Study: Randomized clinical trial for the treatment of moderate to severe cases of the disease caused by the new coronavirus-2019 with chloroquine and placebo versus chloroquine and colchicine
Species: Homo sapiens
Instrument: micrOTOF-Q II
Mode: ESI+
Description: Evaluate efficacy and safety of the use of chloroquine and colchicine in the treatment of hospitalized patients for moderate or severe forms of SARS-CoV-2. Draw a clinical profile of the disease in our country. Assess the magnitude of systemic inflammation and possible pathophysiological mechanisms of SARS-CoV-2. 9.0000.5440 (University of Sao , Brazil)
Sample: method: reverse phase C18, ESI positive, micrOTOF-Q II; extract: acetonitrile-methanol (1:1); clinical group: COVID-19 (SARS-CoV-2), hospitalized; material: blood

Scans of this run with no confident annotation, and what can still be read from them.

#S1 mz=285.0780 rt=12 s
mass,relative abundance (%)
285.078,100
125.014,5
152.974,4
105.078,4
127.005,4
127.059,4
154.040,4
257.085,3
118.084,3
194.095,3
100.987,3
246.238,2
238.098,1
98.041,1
Tentative composition C16H14ClN2O+.

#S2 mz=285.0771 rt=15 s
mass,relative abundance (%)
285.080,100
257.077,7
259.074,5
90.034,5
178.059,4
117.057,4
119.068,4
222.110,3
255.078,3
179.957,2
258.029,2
Tentative composition C16H14ClN2O+.

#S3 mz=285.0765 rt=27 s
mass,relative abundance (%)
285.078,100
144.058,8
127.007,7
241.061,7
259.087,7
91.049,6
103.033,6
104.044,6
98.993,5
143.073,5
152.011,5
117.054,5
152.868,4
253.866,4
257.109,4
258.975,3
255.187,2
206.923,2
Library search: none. Formula: undetermined. Losses from the precursor: C2H8NO4P to 144.058. Fragments with one fitting formula: 117.054 C5H9O3+.

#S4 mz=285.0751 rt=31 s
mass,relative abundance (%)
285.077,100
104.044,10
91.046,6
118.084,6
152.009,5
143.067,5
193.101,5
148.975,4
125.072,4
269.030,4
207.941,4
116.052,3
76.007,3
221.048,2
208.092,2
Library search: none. Formula: undetermined.

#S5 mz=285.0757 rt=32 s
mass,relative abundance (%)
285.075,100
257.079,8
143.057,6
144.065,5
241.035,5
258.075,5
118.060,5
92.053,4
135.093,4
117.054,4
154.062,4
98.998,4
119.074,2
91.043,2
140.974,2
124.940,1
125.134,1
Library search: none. Formula: undetermined. Losses from the precursor: CO to 257.079. Fragments with one fitting formula: 117.054 C5H9O3+.

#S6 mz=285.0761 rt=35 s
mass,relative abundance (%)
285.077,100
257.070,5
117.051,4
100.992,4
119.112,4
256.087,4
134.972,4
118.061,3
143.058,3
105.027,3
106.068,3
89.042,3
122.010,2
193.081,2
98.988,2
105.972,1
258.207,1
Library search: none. Formula: undetermined.

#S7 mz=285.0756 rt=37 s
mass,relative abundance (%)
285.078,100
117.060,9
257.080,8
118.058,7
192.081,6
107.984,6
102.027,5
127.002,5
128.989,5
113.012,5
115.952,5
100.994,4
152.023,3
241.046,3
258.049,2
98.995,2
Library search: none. Formula: undetermined. Losses from the precursor: CO to 257.080. Fragments with one fitting formula: 127.002 C5H3O4+.

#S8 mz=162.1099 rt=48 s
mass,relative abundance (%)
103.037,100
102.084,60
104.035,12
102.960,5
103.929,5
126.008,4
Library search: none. Formula: undetermined. Losses from the precursor: C3H9N to 103.037. Fragments with one fitting formula: 103.037 C4H7O3+.

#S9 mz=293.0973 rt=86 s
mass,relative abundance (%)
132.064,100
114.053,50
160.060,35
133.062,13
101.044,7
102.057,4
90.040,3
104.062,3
[M+H]+ of C10H16N2O8, probably EDTA, O=C(O)CN(CCN(CC(=O)O)CC(=O)O)CC(=O)O.
Annotated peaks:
- 132.064: C5H10NO3+
- 133.062: C4H9N2O3+
- 160.060: C6H10NO4+ from *CCN(CC(=O)O)CC(=O)O
Chance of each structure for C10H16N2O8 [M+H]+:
- 0.87 EDTA, O=C(O)CN(CCN(CC(=O)O)CC(=O)O)CC(=O)O
- 0.13 other

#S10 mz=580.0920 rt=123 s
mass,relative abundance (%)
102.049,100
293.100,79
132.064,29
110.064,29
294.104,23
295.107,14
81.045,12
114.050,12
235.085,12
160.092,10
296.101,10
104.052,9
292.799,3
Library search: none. Formula: undetermined. Fragments with one fitting formula: 132.064 C5H10NO3+, 81.045 C4H5N2+.

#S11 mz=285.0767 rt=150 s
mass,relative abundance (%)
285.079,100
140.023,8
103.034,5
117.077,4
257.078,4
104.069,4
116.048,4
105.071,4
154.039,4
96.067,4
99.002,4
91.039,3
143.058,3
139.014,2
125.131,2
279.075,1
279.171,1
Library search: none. Formula: undetermined. Fragments with one fitting formula: 104.069 C4H10NO2+.

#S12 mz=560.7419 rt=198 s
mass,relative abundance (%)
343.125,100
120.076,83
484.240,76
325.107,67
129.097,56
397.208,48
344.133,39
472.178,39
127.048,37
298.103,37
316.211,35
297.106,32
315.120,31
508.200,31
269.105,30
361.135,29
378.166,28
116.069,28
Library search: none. Formula: undetermined. Fragments with one fitting formula: 116.069 C5H10NO2+.

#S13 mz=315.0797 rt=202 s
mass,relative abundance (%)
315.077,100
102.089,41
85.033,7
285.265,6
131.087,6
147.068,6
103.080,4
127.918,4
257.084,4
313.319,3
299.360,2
Composition C10H16N2NaO8+; not identified further. Another ion of the same compound would help confirm this.

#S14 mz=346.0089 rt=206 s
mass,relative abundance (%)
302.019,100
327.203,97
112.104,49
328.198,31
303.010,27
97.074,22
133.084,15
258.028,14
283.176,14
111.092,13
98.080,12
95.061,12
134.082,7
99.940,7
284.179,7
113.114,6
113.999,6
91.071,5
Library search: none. Formula: undetermined. Losses from the precursor: CO2 to 302.019. Fragments with one fitting formula: 111.092 C6H11N2+, 95.061 C5H7N2+.

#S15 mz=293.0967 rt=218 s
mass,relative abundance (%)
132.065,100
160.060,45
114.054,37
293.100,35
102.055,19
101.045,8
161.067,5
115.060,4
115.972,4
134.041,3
[M+H]+ of C10H16N2O8, probably EDTA, O=C(O)CN(CCN(CC(=O)O)CC(=O)O)CC(=O)O. Class: Carboxylic acids and derivatives.
Annotated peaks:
- 102.055: C4H8NO2+
- 114.054: C5H8NO2+
- 132.065: C5H10NO3+
- 160.060: C6H10NO4+ from *CCN(CC(=O)O)CC(=O)O
- 293.100: C10H17N2O8+ (precursor)
Chance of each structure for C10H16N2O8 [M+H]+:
- 0.88 EDTA, O=C(O)CN(CCN(CC(=O)O)CC(=O)O)CC(=O)O
- 0.12 other

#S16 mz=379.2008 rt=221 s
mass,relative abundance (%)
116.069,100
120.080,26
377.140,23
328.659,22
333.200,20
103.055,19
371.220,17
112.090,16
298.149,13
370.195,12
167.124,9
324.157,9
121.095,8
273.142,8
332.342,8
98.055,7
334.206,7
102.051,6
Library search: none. Formula: undetermined. Fragments with one fitting formula: 121.095 C4H13N2O2+, 116.069 C5H10NO2+.

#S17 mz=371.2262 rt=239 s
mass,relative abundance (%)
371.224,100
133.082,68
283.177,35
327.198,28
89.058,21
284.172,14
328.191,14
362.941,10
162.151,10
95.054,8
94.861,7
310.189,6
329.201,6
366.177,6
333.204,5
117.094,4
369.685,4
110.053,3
Composition C16H35O9+; not identified further. A better scan would help confirm this.

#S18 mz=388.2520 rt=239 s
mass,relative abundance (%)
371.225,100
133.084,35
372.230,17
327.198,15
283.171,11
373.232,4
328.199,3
[M+NH4]+ of C16H34O9, probably Octaethylene glycol, OCCOCCOCCOCCOCCOCCOCCOCCO. Class: Organooxygen compounds.
Annotated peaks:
- 133.084: C6H13O3+ from *CCOCCOCCO
- 327.198: C14H31O8+ from *OCCOCCOCCOCCOCCOCCOCCO
- 371.225: C16H35O9+ loss of NH3
Chance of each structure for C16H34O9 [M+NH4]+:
- 0.88 Octaethylene glycol, OCCOCCOCCOCCOCCOCCOCCOCCO
- 0.12 other

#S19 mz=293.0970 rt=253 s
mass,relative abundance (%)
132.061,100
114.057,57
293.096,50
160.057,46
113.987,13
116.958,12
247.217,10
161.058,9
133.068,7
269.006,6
Composition C10H17N2O8+; not identified further. A better scan would help confirm this. Some main peaks are unassigned, so the spectrum may be mixed.

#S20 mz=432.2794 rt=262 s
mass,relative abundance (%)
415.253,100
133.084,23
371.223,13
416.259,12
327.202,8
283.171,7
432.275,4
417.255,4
[M+NH4]+ of C18H38O10, probably Nonaethylene glycol, OCCOCCOCCOCCOCCOCCOCCOCCOCCO. Class: Organooxygen compounds.
Annotated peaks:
- 133.084: C6H13O3+ from *CCOCCOCCO
- 327.202: C14H31O8+ from *OCCOCCOCCOCCOCCOCCOCCO
- 371.223: C16H35O9+ from *OCCOCCOCCOCCOCCOCCOCCOCCO
- 415.253: C18H39O10+ loss of NH3
- 432.275: C18H42NO10+ (precursor)
Chance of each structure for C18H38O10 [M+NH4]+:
- 0.86 Nonaethylene glycol, OCCOCCOCCOCCOCCOCCOCCOCCOCCO
- 0.14 other

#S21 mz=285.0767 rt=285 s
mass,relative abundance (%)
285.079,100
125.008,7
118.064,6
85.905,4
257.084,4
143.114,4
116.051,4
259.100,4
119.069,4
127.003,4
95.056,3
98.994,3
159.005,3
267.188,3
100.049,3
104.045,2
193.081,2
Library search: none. Formula: undetermined. Losses from the precursor: CO to 257.084. Fragments with one fitting formula: 119.069 C5H11O3+.

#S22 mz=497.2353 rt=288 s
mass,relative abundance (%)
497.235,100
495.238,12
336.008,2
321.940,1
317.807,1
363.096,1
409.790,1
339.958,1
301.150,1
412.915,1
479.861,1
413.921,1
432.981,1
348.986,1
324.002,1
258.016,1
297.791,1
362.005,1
Tentative composition C20H42KO11+. Another ion of the same compound would help confirm this.

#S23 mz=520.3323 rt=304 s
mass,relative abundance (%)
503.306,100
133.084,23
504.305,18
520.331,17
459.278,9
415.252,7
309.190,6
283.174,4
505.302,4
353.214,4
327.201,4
[M+NH4]+ of C22H46O12, probably undecaethylene glycol, OCCOCCOCCOCCOCCOCCOCCOCCOCCOCCOCCO. Class: Organooxygen compounds.
Annotated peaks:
- 133.084: C6H13O3+ from *CCOCCOCCO
- 283.174: C12H27O7+ from *OCCOCCOCCOCCOCCOCCO
- 415.252: C18H39O10+ from *OCCOCCOCCOCCOCCOCCOCCOCCOCCO
- 459.278: C20H43O11+ from *OCCOCCOCCOCCOCCOCCOCCOCCOCCOCCO
- 503.306: C22H47O12+ loss of NH3
- 504.305: C21H46NO12+ loss of CH4
- 520.331: C22H50NO12+ (precursor)
Chance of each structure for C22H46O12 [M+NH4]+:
- 0.83 undecaethylene glycol, OCCOCCOCCOCCOCCOCCOCCOCCOCCOCCOCCO
- 0.17 other

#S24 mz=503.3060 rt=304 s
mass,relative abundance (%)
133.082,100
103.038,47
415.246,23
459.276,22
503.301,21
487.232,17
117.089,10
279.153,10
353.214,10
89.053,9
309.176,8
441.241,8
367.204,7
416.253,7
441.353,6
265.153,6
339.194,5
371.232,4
Composition C22H47O12+; not identified further. A better scan would help confirm this. Some main peaks are unassigned, so the spectrum may be mixed.

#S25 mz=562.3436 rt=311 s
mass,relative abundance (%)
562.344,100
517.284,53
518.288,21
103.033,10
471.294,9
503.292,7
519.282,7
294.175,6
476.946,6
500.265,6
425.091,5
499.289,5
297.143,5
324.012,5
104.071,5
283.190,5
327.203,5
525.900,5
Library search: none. Formula: undetermined. Losses from the precursor: C2H7N to 517.284. Fragments with one fitting formula: 104.071 C4H10NO2+.
